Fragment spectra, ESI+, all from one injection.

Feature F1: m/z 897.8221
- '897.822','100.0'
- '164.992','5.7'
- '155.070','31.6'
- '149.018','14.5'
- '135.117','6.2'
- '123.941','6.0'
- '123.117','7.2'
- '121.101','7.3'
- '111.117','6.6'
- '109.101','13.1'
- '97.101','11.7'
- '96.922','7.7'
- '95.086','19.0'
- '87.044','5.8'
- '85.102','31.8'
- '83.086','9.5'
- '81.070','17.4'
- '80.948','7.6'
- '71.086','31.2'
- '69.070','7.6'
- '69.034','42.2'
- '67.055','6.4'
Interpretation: By mass alone: 155.070 C8H11O3+, 135.117 C10H15+, 111.117 C8H15+, 109.101 C8H13+, 97.101 C7H13+, 95.086 C7H11+, 87.044 C4H7O2+, 85.102 C6H13+, 83.086 C6H11+, 81.070 C6H9+, 71.086 C5H11+, 69.070 C5H9+, 69.034 C4H5O+, 67.055 C5H7+. No confident formula. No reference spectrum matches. Retention 810 s.

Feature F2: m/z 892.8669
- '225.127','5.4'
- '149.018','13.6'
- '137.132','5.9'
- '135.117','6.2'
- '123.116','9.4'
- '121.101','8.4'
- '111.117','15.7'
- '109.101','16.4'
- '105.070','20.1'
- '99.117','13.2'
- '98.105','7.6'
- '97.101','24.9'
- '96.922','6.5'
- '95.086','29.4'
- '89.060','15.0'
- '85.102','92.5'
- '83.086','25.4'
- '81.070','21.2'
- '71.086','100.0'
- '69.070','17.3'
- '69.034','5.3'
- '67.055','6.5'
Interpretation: By mass alone: 137.132 C10H17+, 135.117 C10H15+, 111.117 C8H15+, 109.101 C8H13+, 105.070 C8H9+, 99.117 C7H15+, 97.101 C7H13+, 95.086 C7H11+, 89.060 C4H9O2+, 85.102 C6H13+, 83.086 C6H11+, 81.070 C6H9+, 71.086 C5H11+, 69.070 C5H9+, 69.034 C4H5O+. No confident formula. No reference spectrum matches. Retention 810 s.

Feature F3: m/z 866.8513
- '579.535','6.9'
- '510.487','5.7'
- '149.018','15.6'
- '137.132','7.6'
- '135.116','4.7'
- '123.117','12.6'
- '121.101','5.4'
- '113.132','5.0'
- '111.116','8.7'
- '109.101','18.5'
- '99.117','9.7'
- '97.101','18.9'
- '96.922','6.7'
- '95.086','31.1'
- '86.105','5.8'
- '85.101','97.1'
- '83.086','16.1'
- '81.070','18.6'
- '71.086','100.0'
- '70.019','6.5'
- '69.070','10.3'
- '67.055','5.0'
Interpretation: Best ion formula, uncertain: C55H112NO5+. Retention 814 s.
Assigned peaks: 67.055: C5H7+ | 69.070: C5H9+ | 71.086: C5H11+ | 81.070: C6H9+ | 83.086: C6H11+ | 85.101: C6H13+ | 95.086: C7H11+ | 97.101: C7H13+ | 99.117: C7H15+ | 109.101: C8H13+ | 111.116: C8H15+ | 113.132: C8H17+ | 135.116: C10H15+ | 137.132: C10H17+ | 510.487: C32H64NO3+

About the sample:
Mass spectrometer: Q Exactive Plus
Run type: pooled QC
Study: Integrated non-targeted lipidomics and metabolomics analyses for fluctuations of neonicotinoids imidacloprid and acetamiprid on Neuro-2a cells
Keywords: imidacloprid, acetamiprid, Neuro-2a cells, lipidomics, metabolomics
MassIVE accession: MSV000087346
